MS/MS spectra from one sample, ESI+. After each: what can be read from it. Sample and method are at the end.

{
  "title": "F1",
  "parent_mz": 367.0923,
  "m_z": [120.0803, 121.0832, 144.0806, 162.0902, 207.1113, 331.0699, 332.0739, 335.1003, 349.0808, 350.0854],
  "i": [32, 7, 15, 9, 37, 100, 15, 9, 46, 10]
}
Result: Best ion formula, uncertain: C19H15N2O6+. RT 3.9 min.
Peak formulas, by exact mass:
349.0808: C19H13N2O5+ (H2O lost)
331.0699: C19H11N2O4+ (2 H2O lost)
144.0806: C10H10N+

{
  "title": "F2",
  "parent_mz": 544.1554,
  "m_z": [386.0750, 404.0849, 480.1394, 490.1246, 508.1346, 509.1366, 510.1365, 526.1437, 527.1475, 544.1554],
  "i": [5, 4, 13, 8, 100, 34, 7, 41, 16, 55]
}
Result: Precursor loses H2O to 526.1437, 2 H2O to 508.1346, CH2O2 + H2O to 480.1394. RT 3.9 min.

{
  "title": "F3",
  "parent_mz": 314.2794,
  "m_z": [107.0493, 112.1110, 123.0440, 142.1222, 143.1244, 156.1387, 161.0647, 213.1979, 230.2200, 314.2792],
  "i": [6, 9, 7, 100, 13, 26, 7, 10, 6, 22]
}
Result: Ion C17H36N3O2+, likely [M+H]+ of C17H35N3O2; structure open. This scan alone may not settle the call. RT 3.9 min.
Peak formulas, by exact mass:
314.2792: C17H36N3O2+ (precursor)
142.1222: C8H16NO+
123.0440: C7H7O2+
112.1110: C7H14N+
107.0493: C7H7O+

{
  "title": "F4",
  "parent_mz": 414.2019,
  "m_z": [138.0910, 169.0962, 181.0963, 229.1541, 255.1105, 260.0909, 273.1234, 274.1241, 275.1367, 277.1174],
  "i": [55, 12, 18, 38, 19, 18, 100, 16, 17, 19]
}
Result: Best ion formula, uncertain: C22H28N3O5+. RT 3.9 min.
Peak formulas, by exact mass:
277.1174: C14H17N2O4+
275.1367: C15H19N2O3+
273.1234: C15H17N2O3+
260.0909: C14H14NO4+
255.1105: C15H15N2O2+
229.1541: C11H21N2O3+
181.0963: C9H13N2O2+
169.0962: C8H13N2O2+
138.0910: C8H12NO+

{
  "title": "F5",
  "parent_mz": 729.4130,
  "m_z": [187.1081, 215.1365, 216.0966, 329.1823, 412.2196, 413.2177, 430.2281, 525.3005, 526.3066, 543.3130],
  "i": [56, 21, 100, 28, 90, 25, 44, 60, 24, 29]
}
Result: Best ion formula, uncertain: C32H57N8O11+. RT 3.9 min.
Peak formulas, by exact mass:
412.2196: C18H30N5O6+
216.0966: C8H14N3O4+
187.1081: C8H15N2O3+

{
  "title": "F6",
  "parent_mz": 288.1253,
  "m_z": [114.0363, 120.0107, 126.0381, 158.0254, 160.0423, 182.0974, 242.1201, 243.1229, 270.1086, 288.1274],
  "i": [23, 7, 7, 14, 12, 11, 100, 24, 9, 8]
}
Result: Ion C13H22NO4S+, likely [M+H]+ of C13H21NO4S; structure open. RT 4.1 min.
Peak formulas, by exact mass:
288.1274: C13H22NO4S+ (precursor)
242.1201: C12H20NO2S+ (CH2O2 lost)
160.0423: C6H10NO2S+
158.0254: C6H8NO2S+
120.0107: C3H6NO2S+
114.0363: C5H8NS+

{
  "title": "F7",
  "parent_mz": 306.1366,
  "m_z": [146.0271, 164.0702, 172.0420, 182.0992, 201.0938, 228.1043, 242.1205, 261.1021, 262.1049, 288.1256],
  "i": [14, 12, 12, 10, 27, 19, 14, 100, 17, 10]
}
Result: Ion C13H24NO5S+, likely [M+H]+ of C13H23NO5S; structure open. RT 4.1 min.
Peak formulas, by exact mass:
288.1256: C13H22NO4S+ (H2O lost)
242.1205: C12H20NO2S+ (CH2O2 + H2O lost)
228.1043: C11H18NO2S+ (C2H6O3 lost)
201.0938: C10H17O2S+
182.0992: C10H16NS+
172.0420: C7H10NO2S+
164.0702: C9H10NO2+
146.0271: C5H8NO2S+

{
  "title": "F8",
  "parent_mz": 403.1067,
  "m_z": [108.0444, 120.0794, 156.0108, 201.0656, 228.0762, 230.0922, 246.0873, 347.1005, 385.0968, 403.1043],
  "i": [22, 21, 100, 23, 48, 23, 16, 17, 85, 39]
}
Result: Precursor loses H2O to 385.0968. Low-mass fragments fit 108.0444 C6H6NO+. RT 4.2 min.

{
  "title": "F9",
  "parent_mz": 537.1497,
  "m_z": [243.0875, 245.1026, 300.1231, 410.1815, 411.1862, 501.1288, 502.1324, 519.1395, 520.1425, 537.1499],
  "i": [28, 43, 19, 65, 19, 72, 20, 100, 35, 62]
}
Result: Best ion formula, uncertain: C28H21N6O6+. RT 4.2 min.
Peak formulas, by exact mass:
537.1499: C28H21N6O6+ (precursor)
519.1395: C28H19N6O5+ (H2O lost)
501.1288: C28H17N6O4+ (2 H2O lost)
245.1026: C12H13N4O2+
243.0875: C12H11N4O2+

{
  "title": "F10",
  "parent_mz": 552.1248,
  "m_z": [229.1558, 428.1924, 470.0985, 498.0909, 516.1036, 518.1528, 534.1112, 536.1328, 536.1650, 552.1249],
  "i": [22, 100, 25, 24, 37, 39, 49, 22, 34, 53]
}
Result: Precursor loses H2O to 534.1112, 2 H2O to 516.1036, 3 H2O to 498.0909. RT 4.2 min.

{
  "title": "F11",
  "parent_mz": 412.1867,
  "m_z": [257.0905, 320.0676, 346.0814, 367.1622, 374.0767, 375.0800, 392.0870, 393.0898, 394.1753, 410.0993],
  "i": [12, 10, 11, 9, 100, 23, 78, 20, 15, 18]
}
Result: Ion formula C22H26N3O5+; adduct and structure open. This scan alone may not settle the call. Much of the strong signal is not assigned to this ion. RT 4.3 min.

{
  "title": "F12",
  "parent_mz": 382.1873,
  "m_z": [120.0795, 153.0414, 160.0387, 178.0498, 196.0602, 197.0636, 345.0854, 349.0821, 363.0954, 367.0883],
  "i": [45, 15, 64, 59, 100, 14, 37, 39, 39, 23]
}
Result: Low-mass fragments fit 120.0795 C8H10N+. RT 4.3 min.

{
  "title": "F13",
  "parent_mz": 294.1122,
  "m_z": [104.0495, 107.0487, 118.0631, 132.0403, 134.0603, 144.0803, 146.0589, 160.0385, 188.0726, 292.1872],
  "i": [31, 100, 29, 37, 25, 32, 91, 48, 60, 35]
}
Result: Best ion formula, uncertain: C18H16NO3+. This scan alone may not settle the call. Much of the strong signal is not assigned to this ion. RT 4.3 min.

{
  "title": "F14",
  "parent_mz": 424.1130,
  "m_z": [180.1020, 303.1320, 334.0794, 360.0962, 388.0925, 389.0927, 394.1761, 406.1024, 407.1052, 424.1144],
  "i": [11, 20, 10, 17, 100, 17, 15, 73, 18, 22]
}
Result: Precursor loses H2O to 406.1024, 2 H2O to 388.0925, CH2O2 + H2O to 360.0962. RT 4.4 min.

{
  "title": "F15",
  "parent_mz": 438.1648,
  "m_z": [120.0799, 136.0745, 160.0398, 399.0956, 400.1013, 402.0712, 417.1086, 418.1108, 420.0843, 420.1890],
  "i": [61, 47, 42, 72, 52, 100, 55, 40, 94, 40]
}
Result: Ion formula C23H24N3O6+; adduct and structure open. This ion alone may not settle the call. Much of the strong signal is not assigned to this ion. RT 4.4 min.

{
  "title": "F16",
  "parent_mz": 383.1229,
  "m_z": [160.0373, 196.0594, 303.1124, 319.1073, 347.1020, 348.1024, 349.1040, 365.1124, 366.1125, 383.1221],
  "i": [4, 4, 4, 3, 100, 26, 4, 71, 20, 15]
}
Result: Best ion formula, uncertain: C20H19N2O6+. RT 4.4 min.
Peak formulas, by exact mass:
383.1221: C20H19N2O6+ (precursor)
365.1124: C20H17N2O5+ (H2O lost)
347.1020: C20H15N2O4+ (2 H2O lost)

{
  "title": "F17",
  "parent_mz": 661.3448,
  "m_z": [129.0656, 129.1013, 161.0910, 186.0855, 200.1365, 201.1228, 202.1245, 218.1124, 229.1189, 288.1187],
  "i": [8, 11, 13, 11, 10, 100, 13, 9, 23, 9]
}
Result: Low-mass fragments fit 161.0910 C6H13N2O3+. RT 4.4 min.

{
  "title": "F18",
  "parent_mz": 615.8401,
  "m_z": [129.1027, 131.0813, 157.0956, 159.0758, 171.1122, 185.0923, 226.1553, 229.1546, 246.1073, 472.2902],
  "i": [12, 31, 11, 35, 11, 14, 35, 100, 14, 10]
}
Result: Low-mass fragments fit 129.1027 C6H13N2O+. RT 4.4 min.

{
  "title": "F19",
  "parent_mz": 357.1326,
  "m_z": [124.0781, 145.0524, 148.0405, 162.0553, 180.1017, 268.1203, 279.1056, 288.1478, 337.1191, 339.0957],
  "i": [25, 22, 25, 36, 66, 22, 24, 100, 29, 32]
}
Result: Unknown. RT 4.5 min.

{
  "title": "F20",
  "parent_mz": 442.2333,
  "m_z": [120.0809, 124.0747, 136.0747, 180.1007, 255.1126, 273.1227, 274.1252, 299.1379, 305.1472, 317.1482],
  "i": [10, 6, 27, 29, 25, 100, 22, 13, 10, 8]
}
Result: Ion C24H32N3O5+, likely [M+H]+ of C24H31N3O5; structure open. RT 4.5 min.
Peak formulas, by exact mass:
317.1482: C17H21N2O4+
305.1472: C16H21N2O4+
299.1379: C17H19N2O3+
273.1227: C15H17N2O3+
255.1126: C15H15N2O2+
180.1007: C10H14NO2+
136.0747: C8H10NO+
124.0747: C7H10NO+
120.0809: C8H10N+

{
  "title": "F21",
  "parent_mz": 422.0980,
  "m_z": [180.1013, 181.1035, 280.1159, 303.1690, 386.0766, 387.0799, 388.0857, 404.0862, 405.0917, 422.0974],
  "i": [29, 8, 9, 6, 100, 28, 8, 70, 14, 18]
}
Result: Best ion formula, uncertain: C21H16N3O7+. RT 4.5 min.
Peak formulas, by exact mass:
422.0974: C21H16N3O7+ (precursor)
404.0862: C21H14N3O6+ (H2O lost)
386.0766: C21H12N3O5+ (2 H2O lost)

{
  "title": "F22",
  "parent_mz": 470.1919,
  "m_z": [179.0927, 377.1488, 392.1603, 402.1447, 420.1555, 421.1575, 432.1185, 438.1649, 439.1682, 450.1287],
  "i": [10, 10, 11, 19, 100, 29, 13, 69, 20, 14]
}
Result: Likely metal adduct ion. RT 4.5 min.

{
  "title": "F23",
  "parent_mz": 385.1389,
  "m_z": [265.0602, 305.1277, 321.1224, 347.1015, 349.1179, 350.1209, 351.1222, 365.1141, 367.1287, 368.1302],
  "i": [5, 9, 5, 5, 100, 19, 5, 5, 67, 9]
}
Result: Precursor loses H2O to 367.1287, 2 H2O to 349.1179. RT 4.6 min.

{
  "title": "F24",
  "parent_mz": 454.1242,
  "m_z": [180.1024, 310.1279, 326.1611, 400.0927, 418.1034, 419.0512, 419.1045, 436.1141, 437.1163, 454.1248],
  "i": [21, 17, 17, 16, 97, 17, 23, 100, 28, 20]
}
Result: Precursor loses H2O to 436.1141, 2 H2O to 418.1034, 3 H2O to 400.0927. RT 4.6 min.

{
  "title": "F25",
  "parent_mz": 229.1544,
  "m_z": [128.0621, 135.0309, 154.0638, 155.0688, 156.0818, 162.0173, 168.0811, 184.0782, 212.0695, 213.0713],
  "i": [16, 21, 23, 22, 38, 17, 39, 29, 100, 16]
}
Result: Unknown. RT 4.6 min.

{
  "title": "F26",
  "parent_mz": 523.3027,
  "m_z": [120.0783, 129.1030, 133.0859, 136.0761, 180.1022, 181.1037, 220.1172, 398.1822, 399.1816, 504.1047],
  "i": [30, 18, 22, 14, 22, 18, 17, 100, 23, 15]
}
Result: Low-mass fragments fit 136.0761 C8H10NO+, 133.0859 C6H13O3+. RT 4.6 min.

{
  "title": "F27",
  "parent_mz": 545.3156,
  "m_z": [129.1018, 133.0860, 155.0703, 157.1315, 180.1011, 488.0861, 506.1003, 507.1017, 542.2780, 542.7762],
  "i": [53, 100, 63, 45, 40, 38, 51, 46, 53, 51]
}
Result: Low-mass fragments fit 155.0703 C8H11O3+, 133.0860 C6H13O3+. RT 4.6 min.

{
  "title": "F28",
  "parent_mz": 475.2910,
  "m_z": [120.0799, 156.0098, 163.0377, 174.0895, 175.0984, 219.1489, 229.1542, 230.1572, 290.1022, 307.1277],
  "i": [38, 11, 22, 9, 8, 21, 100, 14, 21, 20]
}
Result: Best ion formula, uncertain: C25H39N4O5+. RT 4.6 min.
Peak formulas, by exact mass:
307.1277: C15H19N2O5+
290.1022: C15H16NO5+
229.1542: C11H21N2O3+
219.1489: C13H19N2O+
163.0377: C9H7O3+
120.0799: C8H10N+

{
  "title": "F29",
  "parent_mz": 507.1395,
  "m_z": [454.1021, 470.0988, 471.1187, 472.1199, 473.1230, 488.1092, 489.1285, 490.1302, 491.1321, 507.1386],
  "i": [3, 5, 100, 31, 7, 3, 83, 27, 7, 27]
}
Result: Precursor loses H2O to 489.1285, 2 H2O to 471.1187. RT 4.6 min.

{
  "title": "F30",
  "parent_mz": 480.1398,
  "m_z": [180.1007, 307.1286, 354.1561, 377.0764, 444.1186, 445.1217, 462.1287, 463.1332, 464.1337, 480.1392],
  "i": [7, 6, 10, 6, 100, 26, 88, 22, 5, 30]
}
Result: Precursor loses H2O to 462.1287, 2 H2O to 444.1186. Tentative formulas, best first: C24H22N3O8+ 0.14. RT 4.6 min.

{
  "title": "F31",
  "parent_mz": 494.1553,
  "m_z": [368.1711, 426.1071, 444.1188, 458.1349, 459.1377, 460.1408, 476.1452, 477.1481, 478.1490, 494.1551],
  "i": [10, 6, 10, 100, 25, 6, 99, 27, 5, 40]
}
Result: Precursor loses H2O to 476.1452, 2 H2O to 458.1349. Tentative formulas, best first: C25H24N3O8+ 0.13. RT 4.7 min.

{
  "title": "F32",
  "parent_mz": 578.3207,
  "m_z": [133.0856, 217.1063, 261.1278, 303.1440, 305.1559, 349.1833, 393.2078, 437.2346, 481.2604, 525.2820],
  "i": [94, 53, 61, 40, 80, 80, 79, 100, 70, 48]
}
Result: Not annotated. RT 4.7 min.

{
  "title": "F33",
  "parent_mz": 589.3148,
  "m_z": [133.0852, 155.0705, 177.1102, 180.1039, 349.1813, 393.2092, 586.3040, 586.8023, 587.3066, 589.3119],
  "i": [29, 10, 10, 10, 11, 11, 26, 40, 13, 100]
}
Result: Low-mass fragments fit 155.0705 C8H11O3+. RT 4.7 min.

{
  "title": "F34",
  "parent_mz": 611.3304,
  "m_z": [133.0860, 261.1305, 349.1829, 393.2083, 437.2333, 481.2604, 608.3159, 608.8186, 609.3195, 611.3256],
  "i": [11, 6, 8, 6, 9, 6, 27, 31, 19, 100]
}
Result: Low-mass fragments fit 133.0860 C6H13O3+. RT 4.8 min.

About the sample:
Listed for the study as a whole: Homo sapiens, Rattus norvegicus
Instrument: maXis
Preparation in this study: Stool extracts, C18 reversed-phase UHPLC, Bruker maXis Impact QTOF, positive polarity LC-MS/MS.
Material: stool
Method: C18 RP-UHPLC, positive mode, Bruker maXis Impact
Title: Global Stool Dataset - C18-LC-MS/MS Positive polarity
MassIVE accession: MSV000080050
